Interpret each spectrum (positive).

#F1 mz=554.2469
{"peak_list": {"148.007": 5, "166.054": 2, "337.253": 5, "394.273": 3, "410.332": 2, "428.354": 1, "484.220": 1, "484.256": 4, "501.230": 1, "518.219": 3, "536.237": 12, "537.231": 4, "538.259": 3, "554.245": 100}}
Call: Tentative composition C29H36N3O8+. This scan alone may not settle the call. Estimated probability 0.72. It comes off at 4.4 min.
Peak assignments: 337.253 C24H33O+ | 394.273 C26H36NO2+ | 536.237 C29H34N3O7+ | 554.245 C29H36N3O8+ precursor

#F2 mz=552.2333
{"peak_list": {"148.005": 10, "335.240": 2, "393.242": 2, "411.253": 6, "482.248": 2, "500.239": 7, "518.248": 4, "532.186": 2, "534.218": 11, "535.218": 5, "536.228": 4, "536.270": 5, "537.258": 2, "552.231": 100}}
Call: Losses from the precursor: H2S to 518.248. It comes off at 4.0 min.

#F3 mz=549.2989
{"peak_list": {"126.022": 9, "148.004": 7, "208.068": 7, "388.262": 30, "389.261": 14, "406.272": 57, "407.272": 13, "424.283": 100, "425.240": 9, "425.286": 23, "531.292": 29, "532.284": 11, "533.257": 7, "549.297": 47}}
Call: Ranked ion formulas (unconfirmed): C29H45N2O6S+, score 0.22. Losses from the precursor: H2O to 531.292. It comes off at 3.8 min.

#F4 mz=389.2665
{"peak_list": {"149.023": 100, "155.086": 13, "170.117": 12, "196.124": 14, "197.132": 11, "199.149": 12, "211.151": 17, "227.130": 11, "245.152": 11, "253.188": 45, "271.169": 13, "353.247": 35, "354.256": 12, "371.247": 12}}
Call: Tentative composition C24H37O4+. Estimated probability 0.54. It comes off at 4.5 min.
Peak assignments: 149.023 C8H5O3+ | 155.086 C12H11+ | 197.132 C15H17+ | 199.149 C15H19+ | 245.152 C16H21O2+ | 271.169 C18H23O2+ | 353.247 C24H33O2+

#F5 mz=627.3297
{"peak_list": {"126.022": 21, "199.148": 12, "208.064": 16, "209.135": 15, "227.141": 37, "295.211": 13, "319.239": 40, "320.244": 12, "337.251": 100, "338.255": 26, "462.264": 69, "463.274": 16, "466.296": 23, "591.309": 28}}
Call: Tentative composition C31H51N2O9S+. Estimated probability 0.72. It comes off at 4.5 min.
Peak assignments: 126.022 C2H8NO3S+ | 199.148 C15H19+ | 208.064 C7H14NO4S+ | 209.135 C13H21S+ | 227.141 C11H19N2O3+ | 591.309 C31H47N2O7S+

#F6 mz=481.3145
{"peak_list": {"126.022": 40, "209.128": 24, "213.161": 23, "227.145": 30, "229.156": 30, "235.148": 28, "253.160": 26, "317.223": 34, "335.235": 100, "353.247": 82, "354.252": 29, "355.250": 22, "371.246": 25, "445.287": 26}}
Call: Tentative composition C27H45O7+. This ion alone may not settle the call. Some main peaks are unassigned, so the spectrum may be mixed. It comes off at 4.5 min.

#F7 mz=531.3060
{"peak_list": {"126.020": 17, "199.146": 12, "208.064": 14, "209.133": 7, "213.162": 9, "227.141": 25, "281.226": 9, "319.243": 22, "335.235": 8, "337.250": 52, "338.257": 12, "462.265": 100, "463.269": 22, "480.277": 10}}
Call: Tentative composition C26H47N2O7S+. This ion alone may not settle the call. Estimated probability 0.75. It comes off at 4.2 min.
Peak assignments: 199.146 C15H19+ | 208.064 C7H14NO4S+ | 213.162 C16H21+ | 227.141 C16H19O+ | 281.226 C21H29+

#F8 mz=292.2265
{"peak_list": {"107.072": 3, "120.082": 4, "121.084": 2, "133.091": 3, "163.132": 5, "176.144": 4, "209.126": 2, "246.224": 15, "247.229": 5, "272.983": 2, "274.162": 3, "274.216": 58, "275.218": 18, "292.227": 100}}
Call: Ion C18H30NO2+, likely [M+H]+ of C18H29NO2; structure open. This scan alone may not settle the call. Estimated probability 0.79. It comes off at 4.1 min.
Peak assignments: 120.082 C8H10N+ | 176.144 C12H18N+ | 274.216 C18H28NO+ | 292.227 C18H30NO2+ precursor

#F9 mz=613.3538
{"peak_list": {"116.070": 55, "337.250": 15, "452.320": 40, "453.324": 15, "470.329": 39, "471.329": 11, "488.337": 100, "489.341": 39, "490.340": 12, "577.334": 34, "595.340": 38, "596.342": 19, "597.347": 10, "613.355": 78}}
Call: Losses from the precursor: 2 H2O to 577.334. Small ions: 116.070 C5H10NO2+. It comes off at 3.8 min.

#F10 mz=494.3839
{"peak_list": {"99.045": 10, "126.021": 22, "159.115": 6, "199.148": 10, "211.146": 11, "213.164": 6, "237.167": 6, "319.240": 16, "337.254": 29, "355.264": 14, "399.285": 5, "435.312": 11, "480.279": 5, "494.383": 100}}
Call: Tentative composition C29H52NO5+. It comes off at 4.4 min.

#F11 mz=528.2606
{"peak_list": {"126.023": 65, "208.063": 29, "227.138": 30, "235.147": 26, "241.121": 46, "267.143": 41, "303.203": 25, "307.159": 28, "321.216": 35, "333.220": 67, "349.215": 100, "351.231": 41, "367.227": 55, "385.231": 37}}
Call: Tentative composition C26H42NO8S+. Class: Steroids and steroid derivatives. Estimated probability 0.87. It comes off at 3.6 min.
Peak assignments: 208.063 C7H14NO4S+ | 235.147 C18H19+ | 241.121 C16H17O2+ | 307.159 C14H27O5S+ | 333.220 C24H29O+ | 349.215 C24H29O2+ | 351.231 C24H31O2+

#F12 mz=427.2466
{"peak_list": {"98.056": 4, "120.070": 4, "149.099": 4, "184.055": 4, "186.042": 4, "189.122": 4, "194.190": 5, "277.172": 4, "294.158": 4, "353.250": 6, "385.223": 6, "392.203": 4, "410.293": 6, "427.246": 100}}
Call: Tentative composition C24H36NaO5+. This ion alone may not settle the call. It comes off at 4.4 min.

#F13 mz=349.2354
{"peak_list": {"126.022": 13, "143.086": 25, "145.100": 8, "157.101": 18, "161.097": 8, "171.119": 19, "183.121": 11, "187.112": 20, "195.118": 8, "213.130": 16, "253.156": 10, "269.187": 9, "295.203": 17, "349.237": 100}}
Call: Ion formula C21H33O4+; adduct and structure open. It comes off at 3.6 min.

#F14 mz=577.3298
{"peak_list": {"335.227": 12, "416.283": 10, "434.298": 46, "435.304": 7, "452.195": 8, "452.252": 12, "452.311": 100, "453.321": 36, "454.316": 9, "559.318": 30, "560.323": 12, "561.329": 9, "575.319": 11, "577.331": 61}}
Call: Ranked ion formulas (unconfirmed): C31H49N2O6S+, score 0.24. Losses from the precursor: H2O to 559.318. It comes off at 3.8 min.

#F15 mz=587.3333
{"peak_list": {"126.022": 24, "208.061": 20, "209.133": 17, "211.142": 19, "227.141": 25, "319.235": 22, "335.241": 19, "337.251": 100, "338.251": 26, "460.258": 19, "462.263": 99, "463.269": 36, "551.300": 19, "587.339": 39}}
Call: Tentative composition C29H51N2O8S+. Class: Steroids and steroid derivatives. Estimated probability 0.86. It comes off at 4.1 min.
Peak assignments: 126.022 C2H8NO3S+ | 208.061 C10H10NO4+ | 211.142 C11H19N2O2+ | 227.141 C16H19O+ | 587.339 C29H51N2O8S+ precursor

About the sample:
Source given for the study: animalia
Acquired on: maXis
Preparation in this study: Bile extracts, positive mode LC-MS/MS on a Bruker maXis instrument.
Method: positive mode LC-MS/MS, maXis
Material: bile
Data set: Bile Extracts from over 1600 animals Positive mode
Keywords: Bile Acids, Animals, Bile Salts
MassIVE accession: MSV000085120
